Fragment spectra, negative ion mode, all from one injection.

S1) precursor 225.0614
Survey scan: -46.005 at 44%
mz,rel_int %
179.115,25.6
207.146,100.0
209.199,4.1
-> Best ion formula, uncertain: C7H13O8-. Some main peaks are unassigned, so the spectrum may be mixed. RT 79.4 min. CE 35.

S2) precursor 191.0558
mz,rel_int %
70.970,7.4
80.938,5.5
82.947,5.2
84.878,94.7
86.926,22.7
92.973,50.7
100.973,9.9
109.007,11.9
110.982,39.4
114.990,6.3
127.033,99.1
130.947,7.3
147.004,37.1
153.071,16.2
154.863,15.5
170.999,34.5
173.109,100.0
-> Best ion formula, uncertain: C7H11O6-. Some main peaks are unassigned, so the spectrum may be mixed. RT 79.4 min. CE 35.

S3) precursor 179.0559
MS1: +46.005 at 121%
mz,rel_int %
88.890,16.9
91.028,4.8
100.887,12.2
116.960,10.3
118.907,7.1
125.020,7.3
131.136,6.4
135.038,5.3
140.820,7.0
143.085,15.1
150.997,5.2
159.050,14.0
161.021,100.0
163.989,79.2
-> Composition C6H11O6-; not identified further. This scan alone may not settle the call. Some main peaks are unassigned, so the spectrum may be mixed. RT 79.4 min. CE 35.

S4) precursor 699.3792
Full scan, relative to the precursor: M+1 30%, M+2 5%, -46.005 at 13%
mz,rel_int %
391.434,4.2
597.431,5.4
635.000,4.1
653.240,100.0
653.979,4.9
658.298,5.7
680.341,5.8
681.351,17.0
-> Best ion formula, uncertain: C32H59O16-. Another ion of the same compound would help confirm this. Some main peaks are unassigned, so the spectrum may be mixed. RT 79.5 min. CE 35.

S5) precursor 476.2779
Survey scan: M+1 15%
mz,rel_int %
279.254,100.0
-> Composition C23H43NO7P-; not identified further. This scan alone may not settle the call. RT 79.5 min. CE 35.

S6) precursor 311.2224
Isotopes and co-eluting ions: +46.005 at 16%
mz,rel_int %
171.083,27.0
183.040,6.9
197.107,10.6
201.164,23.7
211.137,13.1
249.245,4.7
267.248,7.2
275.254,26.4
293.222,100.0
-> Best ion formula, uncertain: C18H31O4-. Some main peaks are unassigned, so the spectrum may be mixed. RT 79.5 min. CE 35.

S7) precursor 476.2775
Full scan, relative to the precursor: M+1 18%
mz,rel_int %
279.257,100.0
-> Likely formula C23H44NO7P ([M-H]-, ion C23H43NO7P-). This scan alone may not settle the call. RT 79.6 min. CE 35.

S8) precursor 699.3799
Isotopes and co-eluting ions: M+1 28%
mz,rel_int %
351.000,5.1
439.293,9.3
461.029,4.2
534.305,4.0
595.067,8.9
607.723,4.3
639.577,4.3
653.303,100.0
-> Best ion formula, uncertain: C32H59O16-. Another ion of the same compound would help confirm this. Some main peaks are unassigned, so the spectrum may be mixed. RT 79.6 min. CE 35.

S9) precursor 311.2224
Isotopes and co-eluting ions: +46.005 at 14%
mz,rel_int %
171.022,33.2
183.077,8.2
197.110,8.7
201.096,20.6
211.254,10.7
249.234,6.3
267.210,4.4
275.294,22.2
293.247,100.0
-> Best ion formula, uncertain: C18H31O4-. Some main peaks are unassigned, so the spectrum may be mixed. RT 79.6 min. CE 35.

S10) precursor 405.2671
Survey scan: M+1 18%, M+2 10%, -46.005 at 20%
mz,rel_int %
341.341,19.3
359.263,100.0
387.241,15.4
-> Best ion formula, uncertain: C21H41O5S-. RT 79.6 min. CE 35.
Peak assignments: 359.263: C20H39O3S- loss of CH2O2

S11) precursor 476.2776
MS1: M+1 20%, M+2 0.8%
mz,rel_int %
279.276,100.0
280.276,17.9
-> Composition C23H43NO7P-; not identified further. This scan alone may not settle the call. RT 79.6 min. CE 35.

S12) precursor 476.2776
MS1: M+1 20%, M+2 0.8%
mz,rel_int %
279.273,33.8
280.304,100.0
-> Composition C23H43NO7P-; not identified further. This scan alone may not settle the call. Some main peaks are unassigned, so the spectrum may be mixed. RT 79.7 min. CE 35.

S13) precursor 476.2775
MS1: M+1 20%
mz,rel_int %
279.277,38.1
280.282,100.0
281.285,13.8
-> Composition C23H43NO7P-; not identified further. This scan alone may not settle the call. RT 79.7 min. CE 35.

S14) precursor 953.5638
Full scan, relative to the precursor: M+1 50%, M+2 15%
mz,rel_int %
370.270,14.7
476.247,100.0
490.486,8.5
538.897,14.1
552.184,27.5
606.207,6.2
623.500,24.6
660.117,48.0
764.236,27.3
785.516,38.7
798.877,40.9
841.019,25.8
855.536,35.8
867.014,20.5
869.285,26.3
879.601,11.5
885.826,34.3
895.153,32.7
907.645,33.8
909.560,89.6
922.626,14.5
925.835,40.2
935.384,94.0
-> Best ion formula, uncertain: C46H87N2O14P2-. Another ion of the same compound would help confirm this. Some main peaks are unassigned, so the spectrum may be mixed. RT 79.7 min. CE 35.

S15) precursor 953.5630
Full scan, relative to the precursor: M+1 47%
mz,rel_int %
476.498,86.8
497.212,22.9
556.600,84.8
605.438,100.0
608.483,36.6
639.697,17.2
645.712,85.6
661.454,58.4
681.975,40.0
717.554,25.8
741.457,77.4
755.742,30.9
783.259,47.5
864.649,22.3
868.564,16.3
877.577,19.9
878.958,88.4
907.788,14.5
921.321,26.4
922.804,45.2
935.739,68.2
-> Best ion formula, uncertain: C46H87N2O14P2-. Another ion of the same compound would help confirm this. RT 79.7 min. CE 35.

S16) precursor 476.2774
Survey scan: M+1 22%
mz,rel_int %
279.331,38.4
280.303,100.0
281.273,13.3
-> Composition C23H43NO7P-; not identified further. This scan alone may not settle the call. RT 79.7 min. CE 35.

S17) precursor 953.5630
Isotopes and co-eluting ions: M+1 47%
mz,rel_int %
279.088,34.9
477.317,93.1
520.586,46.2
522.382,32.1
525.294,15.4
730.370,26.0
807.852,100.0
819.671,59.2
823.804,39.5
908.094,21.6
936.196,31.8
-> Best ion formula, uncertain: C46H87N2O14P2-. Another ion of the same compound would help confirm this. Some main peaks are unassigned, so the spectrum may be mixed. RT 79.7 min. CE 35.

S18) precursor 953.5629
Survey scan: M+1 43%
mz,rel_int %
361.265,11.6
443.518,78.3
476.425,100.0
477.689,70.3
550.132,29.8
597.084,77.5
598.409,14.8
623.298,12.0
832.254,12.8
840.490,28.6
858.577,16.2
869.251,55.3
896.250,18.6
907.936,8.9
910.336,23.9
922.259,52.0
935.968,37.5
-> Best ion formula, uncertain: C46H87N2O14P2-. Another ion of the same compound would help confirm this. Some main peaks are unassigned, so the spectrum may be mixed. RT 79.8 min. CE 35.

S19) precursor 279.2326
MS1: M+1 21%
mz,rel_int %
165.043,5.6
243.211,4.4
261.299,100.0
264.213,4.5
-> Best ion formula, uncertain: C18H31O2-. Some main peaks are unassigned, so the spectrum may be mixed. RT 79.8 min. CE 35.

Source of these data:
Listed for the study as a whole: Petroselinum crispum, blank sample
Instrument: LTQ-FT (Thermo Fisher Scientific)
Sample: treatment: cultivation shelf grown; cultivar: Paramount; tissue: shoot; organism: Petroselinum crispum
Dataset: LC-MS analysis of parsley
